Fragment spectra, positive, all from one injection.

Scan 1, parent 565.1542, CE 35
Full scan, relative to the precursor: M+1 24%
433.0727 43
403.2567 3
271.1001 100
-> Best ion formula, uncertain: C26H29O14+. This scan alone may not settle the call. Retention 2754 s.

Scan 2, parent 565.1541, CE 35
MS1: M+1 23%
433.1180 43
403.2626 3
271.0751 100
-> Best ion formula, uncertain: C26H29O14+. This scan alone may not settle the call. Retention 2758 s.
Chance of each structure for C26H28O14 [M+H]+: CC(=O)OCC1OC(OC2=CC(=O)c3c(O)c(C)c(C)c(O)c3C2=O)C(OC(C)=O)C(OC(C)=O)C1OC(C)=O, p=0.13 | CCOC(=O)c1cc2c(OC3OC(COC(C)=O)C(OC(C)=O)C(OC(C)=O)C3OC(C)=O)ccc(C=O)c2o1, p=0.03 | something else, p=0.84
Assigned peaks: 271.0751: C19H11O2+

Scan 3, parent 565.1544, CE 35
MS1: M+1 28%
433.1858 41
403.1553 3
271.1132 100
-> Ion formula C26H29O14+; adduct and structure open. This scan alone may not settle the call. Retention 2769 s.

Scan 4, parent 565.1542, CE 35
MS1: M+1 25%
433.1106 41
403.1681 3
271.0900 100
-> Best ion formula, uncertain: C26H29O14+. This scan alone may not settle the call. Some main peaks are unassigned, so the spectrum may be mixed. Retention 2756 s.

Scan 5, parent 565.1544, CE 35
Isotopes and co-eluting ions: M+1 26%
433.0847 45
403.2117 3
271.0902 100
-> Ion formula C26H29O14+; adduct and structure open. This scan alone may not settle the call. Some main peaks are unassigned, so the spectrum may be mixed. Retention 2780 s.

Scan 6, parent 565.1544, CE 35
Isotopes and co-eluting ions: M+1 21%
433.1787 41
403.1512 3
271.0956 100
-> Best ion formula, uncertain: C26H29O14+. This scan alone may not settle the call. Retention 2749 s.
Chance of each structure: Apiin, O=c1cc(-c2ccc(O)cc2)oc2cc(OC3OC(CO)C(O)C(O)C3OC3OCC(O)(CO)C3O)cc(O)c12 as [M+H]+, p=0.30 | O=c1c(OC2OC(CO)C(O)C(O)C2OC2OCC(O)C(O)C2O)c(-c2ccccc2)oc2cc(O)cc(O)c12 as [M+H]+, p=0.03 | Pelargonidin 3-lathyroside, OCC1OC(Oc2cc3c(O)cc(O)cc3[o+]c2-c2ccc(O)cc2)C(OC2OCC(O)C(O)C2O)C(O)C1O as [M]+, p=0.03 | O=c1cc(-c2ccc(O)cc2)oc2cc(OC3OC(CO)C(OC4OCC(O)(CO)C4O)C(O)C3O)cc(O)c12 as [M+H]+, p=0.03 | something else, p=0.61
Assigned peaks: 271.0956: C16H15O4+

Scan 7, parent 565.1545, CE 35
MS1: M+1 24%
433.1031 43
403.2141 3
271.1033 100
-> Ion formula C26H29O14+; adduct and structure open. This scan alone may not settle the call. Retention 2782 s.
Chance of each structure for C26H28O14 [M+H]+: Apiin, O=c1cc(-c2ccc(O)cc2)oc2cc(OC3OC(CO)C(O)C(O)C3OC3OCC(O)(CO)C3O)cc(O)c12, p=0.23 | something else, p=0.77
Assigned peaks: 271.1033: C9H19O9+

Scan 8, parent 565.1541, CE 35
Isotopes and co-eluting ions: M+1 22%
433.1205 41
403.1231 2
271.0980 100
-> Best ion formula, uncertain: C26H29O14+. This scan alone may not settle the call. Retention 2747 s.

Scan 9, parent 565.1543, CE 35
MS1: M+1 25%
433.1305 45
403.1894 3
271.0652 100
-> Best ion formula, uncertain: C26H29O14+. This scan alone may not settle the call. Retention 2759 s.
Chance of each structure for C26H28O14 [M+H]+: CC(=O)OCC1OC(OC2=CC(=O)c3c(O)c(C)c(C)c(O)c3C2=O)C(OC(C)=O)C(OC(C)=O)C1OC(C)=O, p=0.13 | something else, p=0.87
Assigned peaks: 271.0652: C8H15O10+

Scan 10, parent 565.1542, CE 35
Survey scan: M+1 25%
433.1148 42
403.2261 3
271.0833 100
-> Best ion formula, uncertain: C26H29O14+. This scan alone may not settle the call. Retention 2752 s.

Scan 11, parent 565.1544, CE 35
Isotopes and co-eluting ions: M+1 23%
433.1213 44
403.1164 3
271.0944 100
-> Ion formula C26H29O14+; adduct and structure open. This scan alone may not settle the call. Retention 2778 s.

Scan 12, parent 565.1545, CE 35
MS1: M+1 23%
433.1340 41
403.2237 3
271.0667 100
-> Best ion formula, uncertain: C26H29O14+. Retention 2767 s.
Chance of each structure for C26H28O14 [M+H]+: Apiin, O=c1cc(-c2ccc(O)cc2)oc2cc(OC3OC(CO)C(O)C(O)C3OC3OCC(O)(CO)C3O)cc(O)c12, p=0.26 | something else, p=0.74
Assigned peaks: 433.1340: C18H25O12+ | 271.0667: C8H15O10+

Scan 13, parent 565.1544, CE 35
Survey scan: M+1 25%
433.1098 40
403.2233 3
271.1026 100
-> Best ion formula, uncertain: C26H29O14+. This scan alone may not settle the call. Retention 2761 s.
Chance of each structure: Apiin, O=c1cc(-c2ccc(O)cc2)oc2cc(OC3OC(CO)C(O)C(O)C3OC3OCC(O)(CO)C3O)cc(O)c12 as [M+H]+, p=0.30 | O=c1c(OC2OC(CO)C(O)C(O)C2OC2OCC(O)C(O)C2O)c(-c2ccccc2)oc2cc(O)cc(O)c12 as [M+H]+, p=0.03 | Pelargonidin 3-lathyroside, OCC1OC(Oc2cc3c(O)cc(O)cc3[o+]c2-c2ccc(O)cc2)C(OC2OCC(O)C(O)C2O)C(O)C1O as [M]+, p=0.03 | O=c1cc(-c2ccc(O)cc2)oc2cc(OC3OC(CO)C(OC4OCC(O)(CO)C4O)C(O)C3O)cc(O)c12 as [M+H]+, p=0.03 | something else, p=0.61
Assigned peaks: 271.1026: C9H19O9+

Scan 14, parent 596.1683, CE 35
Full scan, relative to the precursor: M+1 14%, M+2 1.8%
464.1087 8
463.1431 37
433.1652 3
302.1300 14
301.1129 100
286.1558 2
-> Best ion formula, uncertain: C27H31O15+. The selected precursor is its M+1 isotope peak. Retention 2764 s.

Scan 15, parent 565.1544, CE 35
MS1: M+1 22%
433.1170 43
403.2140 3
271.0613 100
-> Best ion formula, uncertain: C26H29O14+. Retention 2751 s.
Assigned peaks: 271.0613: C15H11O5+

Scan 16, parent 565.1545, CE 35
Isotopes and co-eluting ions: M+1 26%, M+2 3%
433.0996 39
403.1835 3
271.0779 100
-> Ion formula C26H29O14+; adduct and structure open. This scan alone may not settle the call. Retention 2764 s.

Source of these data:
Listed for the study as a whole: Petroselinum crispum, blank sample
Instrument: LTQ-FT (Thermo Fisher Scientific)
This injection: cultivar: Paramount; tissue: shoot; organism: Petroselinum crispum
Project: LC-MS analysis of parsley
